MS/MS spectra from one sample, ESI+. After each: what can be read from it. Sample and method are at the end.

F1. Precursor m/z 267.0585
55.062 5
57.071 6 C4H9+
62.982 5
71.050 4 C4H7O+
81.071 7 C6H9+
95.086 7 C7H11+
96.006 4 C2H3NNaO2+
104.993 12
120.096 4
123.957 4
139.928 4
140.995 6
148.904 5
162.998 11
168.989 5
223.873 4
243.766 4
267.059 100 precursor
What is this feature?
[M+Na]+ of C9H12N2O6; best candidate, uncertain: Pseudouridine, O=c1[nH]cc(C2OC(CO)C(O)C2O)c(=O)[nH]1. Another ion of the same compound would help confirm this. RT = 1.2 min

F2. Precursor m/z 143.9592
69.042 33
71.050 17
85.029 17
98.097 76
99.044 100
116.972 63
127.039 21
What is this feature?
No confident match or formula. RT = 0.0 min

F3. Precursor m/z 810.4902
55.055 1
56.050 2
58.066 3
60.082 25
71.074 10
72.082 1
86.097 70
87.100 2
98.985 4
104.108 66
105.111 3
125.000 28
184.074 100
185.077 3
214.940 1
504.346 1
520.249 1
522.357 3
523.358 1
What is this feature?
Small ions: 104.108 C5H14NO+, 86.097 C5H12N+, 60.082 C3H10N+. Commonly read as 104.108 (choline), though other structures fit. RT = 11.3 min

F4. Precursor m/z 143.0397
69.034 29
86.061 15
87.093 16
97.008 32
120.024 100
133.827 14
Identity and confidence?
Small ions: 69.034 C4H5O+. RT = 9.5 min

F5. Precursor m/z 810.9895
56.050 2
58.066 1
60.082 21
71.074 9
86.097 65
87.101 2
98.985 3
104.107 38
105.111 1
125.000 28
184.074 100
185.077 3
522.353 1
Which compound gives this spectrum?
Small ions: 104.107 C5H14NO+, 86.097 C5H12N+, 60.082 C3H10N+. Commonly read as 104.107 (choline), though other structures fit. RT = 11.3 min

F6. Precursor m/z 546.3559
55.055 3
56.050 4 C3H6N+
58.066 3
60.082 33 C3H10N+
66.012 1
67.055 3
69.071 2
71.074 9
79.055 2
81.071 4
86.097 68 C5H12N+
93.070 2
98.985 4 H4O4P+
104.108 62 C5H14NO+
125.000 27 C2H6O4P+
146.982 6
149.033 2
184.074 100 C5H15NO4P+
212.222 1
230.099 2
546.355 75 precursor
Which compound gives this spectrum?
A weak lead: LPC 20:3, C28H52NO7P, [M+H]+. RT = 11.0 min

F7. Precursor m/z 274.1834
55.055 41 C4H7+
61.012 32 C2H5S+
67.055 28 C5H7+
69.071 98 C5H9+
81.071 61 C6H9+
83.086 14 C6H11+
85.012 14 C4H5S+
93.070 10 C7H9+
95.086 58 C7H11+
109.102 11 C8H13+
119.086 13 C9H11+
127.021 14 C6H7OS+
133.101 10 C10H13+
135.117 12 C10H15+
137.133 11 C10H17+
145.032 14 C6H9O2S+
161.133 16 C12H17+
169.105 44 C10H17S+
211.115 19 C12H19OS+ (loss of C2H9NO)
229.126 53 C12H21O2S+ (loss of C2H7N)
257.157 100
274.183 16 precursor
Identity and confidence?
The ion is C14H28NO2S+. RT = 6.0 min

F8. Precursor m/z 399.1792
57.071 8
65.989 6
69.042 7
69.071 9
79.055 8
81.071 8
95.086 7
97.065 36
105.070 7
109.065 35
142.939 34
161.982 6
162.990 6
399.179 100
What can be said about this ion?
Small ions: 109.065 C7H9O+, 105.070 C8H9+, 97.065 C6H9O+, 95.086 C7H11+, 81.071 C6H9+, 79.055 C6H7+, 69.071 C5H9+. RT = 14.2 min

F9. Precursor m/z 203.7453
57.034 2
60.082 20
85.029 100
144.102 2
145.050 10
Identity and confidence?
No confident match or formula. RT = 1.2 min

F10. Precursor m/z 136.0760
91.055 100 C7H7+ (loss of CH3NO)
122.997 24
136.076 65 precursor
What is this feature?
The ion is C8H10NO+. This scan alone may not settle the call. RT = 4.7 min

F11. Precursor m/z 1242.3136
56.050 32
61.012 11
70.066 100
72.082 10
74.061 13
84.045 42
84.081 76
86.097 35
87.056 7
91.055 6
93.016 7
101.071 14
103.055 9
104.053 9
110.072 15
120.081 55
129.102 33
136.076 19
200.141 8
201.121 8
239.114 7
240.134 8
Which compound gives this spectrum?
Small ions: 120.081 C8H10N+, 110.072 C5H8N3+, 103.055 C8H7+, 101.071 C4H9N2O+, 91.055 C7H7+, 87.056 C3H7N2O+, 86.097 C5H12N+, 84.081 C5H10N+, 84.045 C4H6NO+, 74.061 C3H8NO+, 72.082 C4H10N+, 70.066 C4H8N+, 56.050 C3H6N+. Commonly read as 120.081 (phenylalanine immonium), 86.097 (leucine or isoleucine immonium), 84.081 (lysine or pipecolate immonium), though other structures fit. RT = 5.9 min

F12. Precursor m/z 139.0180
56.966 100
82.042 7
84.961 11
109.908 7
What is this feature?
Likely inorganic or metal-containing ion. RT = 0.7 min

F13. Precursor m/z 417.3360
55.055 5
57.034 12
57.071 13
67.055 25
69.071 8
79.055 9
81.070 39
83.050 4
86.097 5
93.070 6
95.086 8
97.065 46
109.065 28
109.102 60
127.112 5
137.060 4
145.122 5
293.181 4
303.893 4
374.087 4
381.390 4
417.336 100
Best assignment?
Ranked ion formulas (unconfirmed): C27H45O3+ 0.87. Assuming C27H45O3+: peaks explained: 145.122 C8H17O2+, 137.060 C8H9O2+, 127.112 C8H15O+, 109.102 C8H13+, 109.065 C7H9O+, 97.065 C6H9O+, 95.086 C7H11+, 93.070 C7H9+, 83.050 C5H7O+, 81.070 C6H9+, 79.055 C6H7+, 69.071 C5H9+, 67.055 C5H7+, 57.071 C4H9+, 57.034 C3H5O+, 55.055 C4H7+. RT = 13.7 min

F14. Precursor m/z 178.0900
55.019 10 C3H3O+
57.071 7 C4H9+
59.050 4
64.978 4
88.022 22 C3H6NS+ (loss of C4H10O2)
90.038 8 C3H8NS+ (loss of C4H8O2)
91.055 5 C7H7+ (loss of H9NO2S)
96.007 3
108.048 5 C3H10NOS+ (loss of C4H6O)
114.092 100 C6H12NO+ (loss of CH4OS)
119.050 8
Identity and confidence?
Tentative composition C7H16NO2S+. The call may need more than this one scan. RT = 4.4 min

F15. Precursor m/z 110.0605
55.055 7 C4H7+ (loss of C2HNO)
65.039 6 C5H5+ (loss of CH3NO)
68.050 4 C4H6N+ (loss of C2H2O)
72.938 6
80.984 3
82.066 24 C5H8N+ (loss of CO)
83.050 6 C5H7O+ (loss of HCN)
87.004 5
90.948 4
92.050 4 C6H6N+ (loss of H2O)
104.888 3
110.060 100 precursor
What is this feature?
Ion C6H8NO+, likely [M+H]+ of C6H7NO; structure open. RT = 0.3 min

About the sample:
Source: Mus musculus
Mass spectrometer: Q Exactive
Preparation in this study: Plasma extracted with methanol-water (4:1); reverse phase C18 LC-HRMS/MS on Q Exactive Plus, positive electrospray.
Method: C18 positive, Q Exactive Plus
Strain: C57Bl/6j
Health: healthy
Treatment: control diet
Extract: methanol-water (4:1)
Material: blood plasma
Title: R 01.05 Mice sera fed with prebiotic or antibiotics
